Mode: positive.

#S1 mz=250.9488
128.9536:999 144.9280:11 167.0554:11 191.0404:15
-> Reads as inorganic or metal-containing ion. This scan alone may not settle the call. It comes off at 0.4 min.

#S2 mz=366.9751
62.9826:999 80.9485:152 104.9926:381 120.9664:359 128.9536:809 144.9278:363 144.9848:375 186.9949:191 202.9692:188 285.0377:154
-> Reads as inorganic or metal-containing ion. The spectrum may be mixed. It comes off at 0.4 min.

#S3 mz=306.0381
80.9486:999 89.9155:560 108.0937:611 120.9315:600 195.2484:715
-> Reads as inorganic or metal-containing ion. It comes off at 0.4 min.

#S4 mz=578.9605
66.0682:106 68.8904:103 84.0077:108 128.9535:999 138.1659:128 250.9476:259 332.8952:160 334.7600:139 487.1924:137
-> Reads as inorganic or metal-containing ion. It comes off at 0.4 min.

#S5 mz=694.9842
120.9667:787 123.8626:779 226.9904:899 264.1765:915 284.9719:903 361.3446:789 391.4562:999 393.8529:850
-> Reads as inorganic or metal-containing ion. This scan alone may not settle the call. It comes off at 0.4 min.

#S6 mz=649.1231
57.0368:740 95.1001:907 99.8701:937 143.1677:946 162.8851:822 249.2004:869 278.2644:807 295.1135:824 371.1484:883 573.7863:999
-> Reads as inorganic or metal-containing ion. This scan alone may not settle the call. It comes off at 0.4 min.

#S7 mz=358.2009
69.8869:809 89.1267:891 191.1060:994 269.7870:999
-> Best ion formula, uncertain: C21H28NO4+. Some main peaks are unassigned, so the spectrum may be mixed. It comes off at 0.4 min.

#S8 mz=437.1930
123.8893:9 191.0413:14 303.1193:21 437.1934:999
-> Composition C24H30NaO6+; not identified further. This scan alone may not settle the call. It comes off at 0.4 min.

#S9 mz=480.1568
52.0179:909[C3H2N+] 74.9865:817 83.9686:773 297.8982:999 318.1133:910
-> Best ion formula, uncertain: C23H25F3N3O3S+. Another ion of the same compound would help confirm this. It comes off at 0.5 min.

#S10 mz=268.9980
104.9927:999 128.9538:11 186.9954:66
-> Probably not a sample metabolite as such: salt cluster ion, C6H9O6Na4+. It comes off at 0.5 min.

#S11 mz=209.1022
61.0895:66 81.9796:65 135.0803:286 149.0243:92 149.0453:142[C5H9O5+ (loss of C3H8O)] 167.0555:999[C5H11O6+ (loss of C3H6)] 209.1008:102[C8H17O6+ (precursor)]
-> Best ion formula, uncertain: C8H17O6+. It comes off at 0.5 min.
Chance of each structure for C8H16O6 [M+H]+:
propan-2-yl (2S,3R,4R)-2,3,4,5-tetrahydroxypentanoate, CC(C)OC(=O)C(O)C(O)C(O)CO 0.19
none of these 0.81

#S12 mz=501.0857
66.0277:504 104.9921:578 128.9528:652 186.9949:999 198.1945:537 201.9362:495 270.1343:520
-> Best ion formula, uncertain: C23H21F3KN2O3S+. Another ion of the same compound would help confirm this. It comes off at 0.5 min.

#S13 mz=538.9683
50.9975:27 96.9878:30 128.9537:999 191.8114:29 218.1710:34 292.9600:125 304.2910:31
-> Reads as inorganic or metal-containing ion. It comes off at 0.5 min.

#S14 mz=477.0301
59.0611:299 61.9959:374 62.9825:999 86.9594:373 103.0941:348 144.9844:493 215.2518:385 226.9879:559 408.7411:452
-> Reads as inorganic or metal-containing ion. It comes off at 0.5 min.

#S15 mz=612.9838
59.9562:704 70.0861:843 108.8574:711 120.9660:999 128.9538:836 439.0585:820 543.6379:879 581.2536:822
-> Reads as inorganic or metal-containing ion. It comes off at 0.5 min.

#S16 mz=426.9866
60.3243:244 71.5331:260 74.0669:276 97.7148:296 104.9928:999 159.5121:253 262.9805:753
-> Reads as inorganic or metal-containing ion. This scan alone may not settle the call. It comes off at 0.5 min.

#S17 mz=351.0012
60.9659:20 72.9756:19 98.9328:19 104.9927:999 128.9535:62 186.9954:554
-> Probably not a sample metabolite as such: salt cluster ion, C8H12O8Na5+. It comes off at 0.5 min.

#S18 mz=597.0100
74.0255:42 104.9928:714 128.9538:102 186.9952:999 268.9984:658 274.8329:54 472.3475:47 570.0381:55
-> Probably not a sample metabolite as such: salt cluster ion, C14H21O14Na8+. It comes off at 0.6 min.

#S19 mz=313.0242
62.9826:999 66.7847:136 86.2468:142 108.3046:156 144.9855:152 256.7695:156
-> Reads as inorganic or metal-containing ion. This scan alone may not settle the call. It comes off at 0.6 min.

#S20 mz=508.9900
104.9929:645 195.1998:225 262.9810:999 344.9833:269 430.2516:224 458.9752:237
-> Reads as inorganic or metal-containing ion. It comes off at 0.6 min.

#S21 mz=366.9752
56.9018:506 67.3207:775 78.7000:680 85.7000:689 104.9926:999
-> Reads as inorganic or metal-containing ion. This scan alone may not settle the call. It comes off at 0.6 min.

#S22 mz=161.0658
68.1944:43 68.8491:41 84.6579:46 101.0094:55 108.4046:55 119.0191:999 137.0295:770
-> Probably not a sample metabolite as such: magnesium adduct ion, MgC5H13O4+. It comes off at 0.6 min.

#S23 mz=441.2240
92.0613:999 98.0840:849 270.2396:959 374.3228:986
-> Best ion formula, uncertain: C24H34NaO6+. This scan alone may not settle the call. Some main peaks are unassigned, so the spectrum may be mixed. It comes off at 0.6 min.

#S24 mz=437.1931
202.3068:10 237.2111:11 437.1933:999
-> Composition C24H30NaO6+; not identified further. This scan alone may not settle the call. It comes off at 0.6 min.

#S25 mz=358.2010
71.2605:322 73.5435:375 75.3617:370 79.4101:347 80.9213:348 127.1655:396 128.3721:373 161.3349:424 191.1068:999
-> Composition C21H28NO4+; not identified further. Some main peaks are unassigned, so the spectrum may be mixed. It comes off at 0.6 min.

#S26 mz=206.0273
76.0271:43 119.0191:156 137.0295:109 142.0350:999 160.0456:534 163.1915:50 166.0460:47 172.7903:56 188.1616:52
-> Probably not a sample metabolite as such: magnesium adduct ion, MgC5H10O7+. It comes off at 0.6 min.

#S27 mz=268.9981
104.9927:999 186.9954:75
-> Probably not a sample metabolite as such: salt cluster ion, C6H9O6Na4+. It comes off at 0.6 min.

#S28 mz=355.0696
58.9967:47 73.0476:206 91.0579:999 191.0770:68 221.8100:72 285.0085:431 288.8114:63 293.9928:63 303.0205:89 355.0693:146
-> Reads as siloxane background ion. It comes off at 0.6 min.

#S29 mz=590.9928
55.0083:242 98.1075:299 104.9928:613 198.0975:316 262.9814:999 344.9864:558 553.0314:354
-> Reads as inorganic or metal-containing ion. This scan alone may not settle the call. It comes off at 0.6 min.

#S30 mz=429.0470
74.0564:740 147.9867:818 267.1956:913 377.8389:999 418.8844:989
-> Reads as inorganic or metal-containing ion. It comes off at 0.6 min.

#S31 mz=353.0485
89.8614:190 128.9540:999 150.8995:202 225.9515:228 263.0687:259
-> Reads as inorganic or metal-containing ion. It comes off at 0.7 min.

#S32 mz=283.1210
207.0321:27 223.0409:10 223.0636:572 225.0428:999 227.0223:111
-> Reads as siloxane background ion. It comes off at 0.7 min.

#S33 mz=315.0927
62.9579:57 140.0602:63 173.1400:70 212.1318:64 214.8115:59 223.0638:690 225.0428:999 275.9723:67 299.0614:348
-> Reads as siloxane background ion. It comes off at 0.7 min.

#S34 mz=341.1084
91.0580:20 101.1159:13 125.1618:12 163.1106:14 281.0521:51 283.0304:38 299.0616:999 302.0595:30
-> Reads as siloxane background ion. It comes off at 0.7 min.

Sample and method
Organism: Homo sapiens
Instrument: Thermo Scientific Q Exactive Orbitrap
Clinical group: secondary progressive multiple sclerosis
Time: 12 months after transplantation
Treatment: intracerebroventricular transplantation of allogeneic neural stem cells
Method: lipidomics positive mode
Material: cerebrospinal fluid
This injection: time group: FU12
Dataset: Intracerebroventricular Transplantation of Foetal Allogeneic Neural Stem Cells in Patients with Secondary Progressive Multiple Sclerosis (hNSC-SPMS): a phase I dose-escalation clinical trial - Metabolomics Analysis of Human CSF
